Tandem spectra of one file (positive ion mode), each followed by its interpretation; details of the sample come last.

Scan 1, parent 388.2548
**TOP** 371.2278 [C16H35O9+]
**MID** 133.0852 [C6H13O3+ (*CCOCCOCCO)] 177.1120 [C8H17O4+ (*CCOCCOCCOCCO)] 372.2314 388.2549 [C16H38NO9+ precursor]
**LOW** 195.1212 221.1384 265.1656 283.1749 [C12H27O7+ (*OCCOCCOCCOCCOCCOCCO)] 327.2055
Result: Likely Octaethylene glycol, OCCOCCOCCOCCOCCOCCOCCOCCO (C16H34O9, [M+NH4]+). Likely class: Organooxygen compounds. (p = 0.87). Retention 157 s.
Candidates for C16H34O9 [M+NH4]+, with the chance of each: Octaethylene glycol, OCCOCCOCCOCCOCCOCCOCCOCCO: 0.87 | other: 0.13

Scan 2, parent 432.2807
**TOP** 415.2531 [C18H39O10+]
**HIGH** 177.1117 [C8H17O4+ (*CCOCCOCCOCCO)]
**MID** 133.0868 [C6H13O3+ (*CCOCCOCCO)] 416.2567 417.2614 432.2820 [C18H42NO10+ precursor]
**LOW** 178.1148 221.1411 265.1628 274.1840 309.1891 327.2017 [C14H31O8+ (*OCCOCCOCCOCCOCCOCCOCCO)] 353.2173 [C16H33O8+ (*CCOCCOCCOCCOCCOCCOCCOCCO)] 371.2272 [C16H35O9+ (*OCCOCCOCCOCCOCCOCCOCCOCCO)]
Result: Likely Nonaethylene glycol, OCCOCCOCCOCCOCCOCCOCCOCCOCCO (C18H38O10, [M+NH4]+). Likely class: Organooxygen compounds. (p = 0.85). Retention 159 s.
Candidates for C18H38O10 [M+NH4]+, with the chance of each: Nonaethylene glycol, OCCOCCOCCOCCOCCOCCOCCOCCOCCO: 0.85 | other: 0.15

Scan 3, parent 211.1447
**TOP** 211.1444 [C11H19N2O2+ precursor]
**MID** 183.1487 [C10H19N2O+]
**LOW** 98.0594 [C5H8NO+] 114.0905 [C6H12NO+] 133.0683 138.1285 [C9H16N+] 139.1317 149.0971 [C10H13O+] 154.0714 155.1511 170.1019 177.0890 184.1518 194.1162 [C11H16NO2+]
Result: [M+H]+ of C11H18N2O2; a weak lead is Cyclo(proline-leucine), CC(C)CC1NC(=O)C2CCCN2C1=O or something close to it. Likely class: Carboxylic acids and derivatives. (p = 0.58). Retention 161 s.
Candidates for C11H18N2O2 [M+H]+, with the chance of each: Cyclo(proline-leucine), CC(C)CC1NC(=O)C2CCCN2C1=O: 0.58 | CCCCC1NC(=O)C2CCCN2C1=O: 0.08 | other: 0.34

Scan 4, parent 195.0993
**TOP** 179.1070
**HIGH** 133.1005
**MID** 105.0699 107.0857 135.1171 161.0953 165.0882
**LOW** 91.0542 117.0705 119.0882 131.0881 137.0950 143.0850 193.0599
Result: Tentative composition C9H16NaO3+. This ion alone may not settle the call. Much of the strong signal is not assigned to this ion. Retention 164 s.

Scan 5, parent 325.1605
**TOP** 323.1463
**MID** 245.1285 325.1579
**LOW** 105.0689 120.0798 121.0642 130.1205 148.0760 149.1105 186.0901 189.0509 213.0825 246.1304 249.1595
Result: Tentative composition C11H22N6NaO4+. This ion alone may not settle the call. Retention 164 s.

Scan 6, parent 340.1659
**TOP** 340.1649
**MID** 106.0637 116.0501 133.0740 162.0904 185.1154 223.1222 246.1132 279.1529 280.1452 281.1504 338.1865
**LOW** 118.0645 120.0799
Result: Losses from the precursor: C2H4O2 to 280.1452. Fragments with one fitting formula: 118.0645 C8H8N+, 116.0501 C8H6N+. Formula: undetermined. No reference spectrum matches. Retention 166 s.

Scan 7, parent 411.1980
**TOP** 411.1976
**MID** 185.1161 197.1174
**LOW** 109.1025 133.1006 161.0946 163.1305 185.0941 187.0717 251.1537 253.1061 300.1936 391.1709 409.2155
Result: Fragments with one fitting formula: 133.1006 C10H13+. Formula: undetermined. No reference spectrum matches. Retention 167 s.

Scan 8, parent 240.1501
**TOP** 164.1067 240.1495 [C15H18N3+ precursor]
**HIGH** 105.0697 [C8H9+]
**MID** 106.0656 [C7H8N+] 122.0960 [C8H12N+] 133.0750 [C8H9N2+]
**LOW** 93.0567 103.0525 108.0815 [C7H10N+] 116.0491 [C8H6N+] 172.0840 223.1236 [C15H15N2+]
Result: The ion is C15H18N3+. Likely class: Benzene and substituted derivatives. (p = 1.00). Retention 168 s.

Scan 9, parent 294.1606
**TOP** 294.1598 [C18H20N3O+ precursor]
**HIGH** 223.1237 [C15H15N2+]
**MID** 106.0648 [C7H8N+]
**LOW** 105.0687 116.0511 118.0647 [C8H8N+] 121.0651 [C8H9O+] 130.1215 153.0935 164.1075 [C10H14NO+] 165.1092 208.0997 224.1251 292.1948
Result: Ion C18H20N3O+, likely [M+H]+ of C18H19N3O; structure open. (p = 0.83). Retention 168 s.

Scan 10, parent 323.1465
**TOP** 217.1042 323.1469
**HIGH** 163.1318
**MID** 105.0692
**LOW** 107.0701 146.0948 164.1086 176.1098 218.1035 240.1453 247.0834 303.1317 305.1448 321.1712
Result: Fragments with one fitting formula: 163.1318 C8H19O3+, 107.0701 C4H11O3+, 105.0692 C8H9+. Formula: undetermined. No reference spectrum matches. Retention 168 s.

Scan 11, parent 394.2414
**TOP** 376.2308 [C22H34NO2S+]
**HIGH** 394.2415 [C22H36NO3S+ precursor]
**MID** 358.2204 [C22H32NOS+] 377.2332
**LOW** 97.0106 [C5H5S+] 105.0704 [C8H9+] 155.0834 344.2016 359.2204 378.2307
Result: Tentative composition C22H36NO3S+. This scan alone may not settle the call. (p = 0.82). Retention 172 s.

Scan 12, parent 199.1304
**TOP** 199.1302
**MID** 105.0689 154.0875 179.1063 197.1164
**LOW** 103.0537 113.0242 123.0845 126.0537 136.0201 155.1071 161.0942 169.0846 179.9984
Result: Fragments with one fitting formula: 155.1071 C9H15O2+. Formula: undetermined. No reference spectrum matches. Retention 172 s.

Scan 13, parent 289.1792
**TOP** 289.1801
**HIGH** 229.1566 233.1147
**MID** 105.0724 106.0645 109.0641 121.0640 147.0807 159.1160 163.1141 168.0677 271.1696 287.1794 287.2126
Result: Tentative composition C18H25O3+. Retention 172 s.

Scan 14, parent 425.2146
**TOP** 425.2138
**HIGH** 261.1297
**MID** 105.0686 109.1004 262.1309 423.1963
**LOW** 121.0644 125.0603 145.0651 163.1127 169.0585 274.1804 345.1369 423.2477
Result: Fragments with one fitting formula: 163.1127 C11H15O+, 125.0603 C7H9O2+, 109.1004 C8H13+. Formula: undetermined. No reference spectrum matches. Retention 173 s.

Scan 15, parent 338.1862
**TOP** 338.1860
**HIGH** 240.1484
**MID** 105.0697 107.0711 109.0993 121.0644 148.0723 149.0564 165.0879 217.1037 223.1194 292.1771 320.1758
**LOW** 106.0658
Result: Ion C20H24N3O2+, likely [M+H]+ of C20H23N3O2; structure open. Retention 173 s.

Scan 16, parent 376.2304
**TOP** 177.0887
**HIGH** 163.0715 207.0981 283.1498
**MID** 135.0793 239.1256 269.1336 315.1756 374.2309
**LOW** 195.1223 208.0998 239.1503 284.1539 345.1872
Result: Tentative composition C22H34NO2S+. This ion alone may not settle the call. Much of the strong signal is not assigned to this ion. Retention 174 s.

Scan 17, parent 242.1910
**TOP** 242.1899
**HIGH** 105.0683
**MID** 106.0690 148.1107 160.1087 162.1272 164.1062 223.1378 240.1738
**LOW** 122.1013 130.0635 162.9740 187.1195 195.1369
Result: Ion C17H24N+, likely [M+H]+ of C17H23N; structure open. Retention 175 s.

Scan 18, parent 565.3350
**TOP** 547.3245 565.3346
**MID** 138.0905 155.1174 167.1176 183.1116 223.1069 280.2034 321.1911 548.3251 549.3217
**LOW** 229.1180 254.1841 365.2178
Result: Losses from the precursor: H2O to 547.3245. Formula: undetermined. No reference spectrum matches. Retention 175 s.

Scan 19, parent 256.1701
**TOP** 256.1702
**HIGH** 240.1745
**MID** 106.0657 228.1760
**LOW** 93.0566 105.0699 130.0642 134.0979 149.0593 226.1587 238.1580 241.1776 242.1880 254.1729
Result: The ion is C17H22NO+. Retention 175 s.

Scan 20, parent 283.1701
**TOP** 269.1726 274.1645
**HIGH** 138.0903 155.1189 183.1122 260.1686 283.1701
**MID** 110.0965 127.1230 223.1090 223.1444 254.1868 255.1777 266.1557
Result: Fragments with one fitting formula: 127.1230 C7H15N2+, 110.0965 C7H12N+. Formula: undetermined. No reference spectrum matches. Retention 176 s.

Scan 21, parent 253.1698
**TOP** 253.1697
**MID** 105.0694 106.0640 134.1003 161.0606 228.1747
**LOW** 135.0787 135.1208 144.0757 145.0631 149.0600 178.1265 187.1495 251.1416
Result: Ion C17H21N2+, likely [M+H]+ of C17H20N2; structure open. Retention 176 s.

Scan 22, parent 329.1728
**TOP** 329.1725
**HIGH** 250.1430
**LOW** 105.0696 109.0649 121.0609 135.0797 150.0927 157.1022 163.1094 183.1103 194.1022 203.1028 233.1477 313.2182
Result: Tentative composition C18H26NaO4+. This scan alone may not settle the call. Retention 180 s.

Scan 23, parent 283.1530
**TOP** 177.0884 [C9H14NaO2+]
**HIGH** 207.0980 [C10H16NaO3+]
**MID** 105.0680 121.0660 178.0903 250.0982 265.1211
**LOW** 145.1028 190.1200 195.0786 233.1264 249.1496 251.1017 281.1394
Result: Tentative composition C13H24NaO5+. This ion alone may not settle the call. (p = 0.54). Retention 182 s.

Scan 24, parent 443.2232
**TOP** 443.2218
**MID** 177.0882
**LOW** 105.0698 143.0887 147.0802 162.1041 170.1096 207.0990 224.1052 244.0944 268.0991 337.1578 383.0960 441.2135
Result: Fragments with one fitting formula: 105.0698 C8H9+. Formula: undetermined. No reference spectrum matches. Retention 185 s.

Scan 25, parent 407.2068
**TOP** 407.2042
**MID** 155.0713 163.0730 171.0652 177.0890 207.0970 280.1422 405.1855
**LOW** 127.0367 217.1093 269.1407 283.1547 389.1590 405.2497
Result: Formula: undetermined. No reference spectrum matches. Retention 185 s.

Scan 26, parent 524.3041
**TOP** 378.2467 [C22H36NO2S+] 524.3042 [C28H46NO6S+ precursor]
**HIGH** 360.2346 [C22H34NOS+] 379.2521
**MID** 328.2094 [C21H30NS+]
**LOW** 97.0121 [CH5O5+] 105.0692 [C8H9+] 119.0880 [C6H15S+] 145.0996 224.1088 [C12H18NOS+] 227.1031 361.2386 380.2532 522.2964
Result: Tentative composition C28H46NO6S+. (p = 0.68). Retention 186 s.

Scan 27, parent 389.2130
**TOP** 177.0890 [C7H9N6+] 283.1522 [C11H19N6O3+]
**HIGH** 207.0990 [C8H11N6O+]
**MID** 359.2059 [C14H27N6O5+]
**LOW** 178.0911 284.1531
Result: Ion C15H29N6O6+, likely [M+H]+ of C15H28N6O6; structure open. (p = 0.85). Retention 186 s.
Candidates for C15H28N6O6 [M+H]+, with the chance of each: COCN(COC)c1nc(N(COC)COC)nc(N2COC(C)OC2)n1: 0.10 | COCN(COC)c1nc(N(COC)COC)nc(N(COC)C(C)=O)n1 (in silico): 0.03 | other: 0.87

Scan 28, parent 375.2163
**TOP** 109.1012 [C8H13+] 375.2156 [C22H31O5+ precursor]
**HIGH** 159.0802 [C11H11O+] 177.0905 [C11H13O2+] 205.0851 [C12H13O3+]
**MID** 105.0701 [C8H9+] 110.1057 131.0857 [C10H11+] 145.1003 [C11H13+] 161.0951 [C11H13O+] 187.0742 [C12H11O2+] 203.1071 [C13H15O2+] 357.2073 [C22H29O4+] 373.2022
Result: Ion C22H31O5+, likely [M+H]+ of C22H30O5; structure open. (p = 0.83). Retention 188 s.

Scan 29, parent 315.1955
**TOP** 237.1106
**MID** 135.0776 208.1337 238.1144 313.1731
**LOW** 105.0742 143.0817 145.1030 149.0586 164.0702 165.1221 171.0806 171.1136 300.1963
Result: Tentative composition C20H27O3+. Much of the strong signal is not assigned to this ion. Retention 189 s.

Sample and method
Organism: Cyanobacteria
MS platform: maXis
Project: Cyanobacteria Plate 32 33 34
Keywords: cyanobacterial extracts
